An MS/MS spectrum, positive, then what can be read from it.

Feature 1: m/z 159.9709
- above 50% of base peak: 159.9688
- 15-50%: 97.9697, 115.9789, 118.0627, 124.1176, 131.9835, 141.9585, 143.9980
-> Ion formula probably C4H2NO4S+. This scan alone may not settle the call. Eluted at 1.0 min.

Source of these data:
Species: Homo sapiens
Instrument: maXis
Material: skin swab, Foot
Clinical group: healthy
Time: week 1.5
Method: C18 positive ESI, maXis Q-TOF
Treatment: no beauty products
Title: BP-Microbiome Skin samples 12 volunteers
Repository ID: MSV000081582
